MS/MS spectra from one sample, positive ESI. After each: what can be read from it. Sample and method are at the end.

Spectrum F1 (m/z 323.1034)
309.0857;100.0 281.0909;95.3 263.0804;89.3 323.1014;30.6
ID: Fragments: 309.0857 C17H13N2O4+, 281.0909 C16H13N2O3+, 263.0804 C16H11N2O2+. [M+H]+ of C18H14N2O4; best candidate, uncertain: COC(=O)c1cc2c([nH]c3ccccc32)c(-c2ccc(CO)o2)n1. (p = 0.64). tR 50.0 min.
Possible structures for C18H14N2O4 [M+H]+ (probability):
- COC(=O)c1cc2c([nH]c3ccccc32)c(-c2ccc(CO)o2)n1 (0.64)
- none of these (0.36)

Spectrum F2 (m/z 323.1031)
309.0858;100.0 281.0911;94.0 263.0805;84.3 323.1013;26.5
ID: Fragments: 309.0858 C17H13N2O4+, 281.0911 C16H13N2O3+, 263.0805 C16H11N2O2+. [M+H]+ of C18H14N2O4; best candidate, uncertain: COC(=O)c1cc2c([nH]c3ccccc32)c(-c2ccc(CO)o2)n1. (p = 0.64). tR 50.0 min.
Possible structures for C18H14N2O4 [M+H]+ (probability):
- COC(=O)c1cc2c([nH]c3ccccc32)c(-c2ccc(CO)o2)n1 (0.64)
- none of these (0.36)

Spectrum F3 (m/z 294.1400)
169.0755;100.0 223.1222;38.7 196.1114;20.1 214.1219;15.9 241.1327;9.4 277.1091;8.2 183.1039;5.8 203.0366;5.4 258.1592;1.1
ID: Ranked ion formulas (unconfirmed): C18H17FN3+ (score 0.09, explains 64%). tR 50.1 min.

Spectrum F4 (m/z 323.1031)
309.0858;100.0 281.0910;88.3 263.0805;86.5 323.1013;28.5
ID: Fragments: 309.0858 C17H13N2O4+, 281.0910 C16H13N2O3+. [M+H]+ of C18H14N2O4; best candidate, uncertain: COC(=O)c1cc2c([nH]c3ccccc32)c(-c2ccc(CO)o2)n1. (p = 0.64). tR 50.0 min.
Possible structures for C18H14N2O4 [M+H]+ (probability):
- COC(=O)c1cc2c([nH]c3ccccc32)c(-c2ccc(CO)o2)n1 (0.64)
- none of these (0.36)

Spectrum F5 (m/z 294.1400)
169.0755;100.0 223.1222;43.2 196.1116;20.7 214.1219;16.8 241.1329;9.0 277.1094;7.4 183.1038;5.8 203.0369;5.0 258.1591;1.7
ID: Ranked ion formulas (unconfirmed): C18H17FN3+ (score 0.09, explains 64%). tR 49.9 min.

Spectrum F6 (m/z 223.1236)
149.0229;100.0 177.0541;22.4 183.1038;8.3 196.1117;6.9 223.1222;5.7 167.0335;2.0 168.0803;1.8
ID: Ion formula probably C15H15N2+. This spectrum alone may not be enough to confirm it. Some main peaks are unassigned, so the spectrum may be mixed. tR 50.0 min.

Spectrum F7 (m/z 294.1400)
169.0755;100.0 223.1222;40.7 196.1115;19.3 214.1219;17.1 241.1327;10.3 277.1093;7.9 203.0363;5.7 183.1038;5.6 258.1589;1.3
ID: Ranked ion formulas (unconfirmed): C18H17FN3+ (score 0.09, explains 63%). tR 50.0 min.

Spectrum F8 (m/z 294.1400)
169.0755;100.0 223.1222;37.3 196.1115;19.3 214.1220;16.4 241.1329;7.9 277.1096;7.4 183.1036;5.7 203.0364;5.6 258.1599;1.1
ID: Ranked ion formulas (unconfirmed): C18H17FN3+ (score 0.12, explains 64%). tR 50.0 min.

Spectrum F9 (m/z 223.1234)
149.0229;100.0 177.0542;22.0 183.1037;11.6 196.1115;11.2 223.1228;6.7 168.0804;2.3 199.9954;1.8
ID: Ion formula probably C15H15N2+. This spectrum alone may not be enough to confirm it. Some main peaks are unassigned, so the spectrum may be mixed. tR 50.0 min.

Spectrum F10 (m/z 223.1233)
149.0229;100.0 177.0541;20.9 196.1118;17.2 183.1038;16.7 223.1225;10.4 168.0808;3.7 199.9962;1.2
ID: Ion formula probably C15H15N2+. This spectrum alone may not be enough to confirm it. Some main peaks are unassigned, so the spectrum may be mixed. tR 50.1 min.

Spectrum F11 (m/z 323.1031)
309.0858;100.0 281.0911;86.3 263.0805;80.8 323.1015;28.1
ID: Assigned ions: 309.0858 C17H13N2O4+, 281.0911 C16H13N2O3+, 263.0805 C16H11N2O2+. [M+H]+ of C18H14N2O4; best candidate, uncertain: COC(=O)c1cc2c([nH]c3ccccc32)c(-c2ccc(CO)o2)n1. (p = 0.64). tR 50.1 min.
Possible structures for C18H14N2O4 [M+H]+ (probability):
- COC(=O)c1cc2c([nH]c3ccccc32)c(-c2ccc(CO)o2)n1 (0.64)
- none of these (0.36)

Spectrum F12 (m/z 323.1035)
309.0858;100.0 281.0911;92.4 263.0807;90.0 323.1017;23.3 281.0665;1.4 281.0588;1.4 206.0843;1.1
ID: Main product ions: 309.0858 C17H13N2O4+, 281.0911 C16H13N2O3+, 263.0807 C16H11N2O2+. [M+H]+ of C18H14N2O4; best candidate, uncertain: COC(=O)c1cc2c([nH]c3ccccc32)c(-c2ccc(CO)o2)n1. (p = 0.64). tR 49.9 min.
Possible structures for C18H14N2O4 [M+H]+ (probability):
- COC(=O)c1cc2c([nH]c3ccccc32)c(-c2ccc(CO)o2)n1 (0.64)
- none of these (0.36)

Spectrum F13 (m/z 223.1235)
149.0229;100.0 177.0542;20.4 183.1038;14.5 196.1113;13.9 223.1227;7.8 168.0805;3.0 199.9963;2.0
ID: Ion formula probably C15H15N2+. This spectrum alone may not be enough to confirm it. Some main peaks are unassigned, so the spectrum may be mixed. tR 50.0 min.

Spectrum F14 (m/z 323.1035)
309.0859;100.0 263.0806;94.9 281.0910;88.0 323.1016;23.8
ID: Fragments: 309.0859 C17H13N2O4+, 281.0910 C16H13N2O3+, 263.0806 C16H11N2O2+. [M+H]+ of C18H14N2O4; best candidate, uncertain: COC(=O)c1cc2c([nH]c3ccccc32)c(-c2ccc(CO)o2)n1. (p = 0.64). tR 49.9 min.
Possible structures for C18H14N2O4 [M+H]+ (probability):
- COC(=O)c1cc2c([nH]c3ccccc32)c(-c2ccc(CO)o2)n1 (0.64)
- none of these (0.36)

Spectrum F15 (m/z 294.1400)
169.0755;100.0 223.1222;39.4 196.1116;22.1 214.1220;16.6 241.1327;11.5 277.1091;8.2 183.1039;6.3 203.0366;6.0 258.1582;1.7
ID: Ranked ion formulas (unconfirmed): C18H17FN3+ (score 0.09, explains 63%). tR 49.9 min.

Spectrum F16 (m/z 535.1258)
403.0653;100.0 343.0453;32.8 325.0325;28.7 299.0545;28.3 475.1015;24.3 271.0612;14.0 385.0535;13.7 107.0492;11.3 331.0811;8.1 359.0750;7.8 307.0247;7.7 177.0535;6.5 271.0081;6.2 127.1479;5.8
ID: Ranked ion formulas (unconfirmed): C28H23O11+ (score 0.17, explains 100%). Mass differences fit C2H4O2 to 475.1015. By mass alone: 127.1479 C9H19+, 107.0492 C7H7O+. tR 49.9 min.

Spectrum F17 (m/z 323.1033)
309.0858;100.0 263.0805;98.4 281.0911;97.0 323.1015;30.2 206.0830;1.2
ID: Peaks explained: 309.0858 C17H13N2O4+, 263.0805 C16H11N2O2+. [M+H]+ of C18H14N2O4; best candidate, uncertain: COC(=O)c1cc2c([nH]c3ccccc32)c(-c2ccc(CO)o2)n1. (p = 0.64). tR 50.0 min.
Possible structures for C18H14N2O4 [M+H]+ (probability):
- COC(=O)c1cc2c([nH]c3ccccc32)c(-c2ccc(CO)o2)n1 (0.64)
- none of these (0.36)

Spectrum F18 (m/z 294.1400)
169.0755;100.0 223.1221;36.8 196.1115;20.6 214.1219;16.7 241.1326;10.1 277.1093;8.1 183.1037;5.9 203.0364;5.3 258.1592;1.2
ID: Ranked ion formulas (unconfirmed): C18H17FN3+ (score 0.09, explains 63%). tR 50.0 min.

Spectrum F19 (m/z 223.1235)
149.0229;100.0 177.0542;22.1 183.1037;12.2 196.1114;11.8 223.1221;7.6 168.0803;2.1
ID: Ion formula probably C15H15N2+. This spectrum alone may not be enough to confirm it. Some main peaks are unassigned, so the spectrum may be mixed. tR 50.0 min.

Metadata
Species: Streptomyces coelicolor
Instrument: Diones UltiMate 3000
Preparation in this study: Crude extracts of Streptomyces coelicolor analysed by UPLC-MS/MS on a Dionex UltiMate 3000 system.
Study: Streptomyces data August 2019
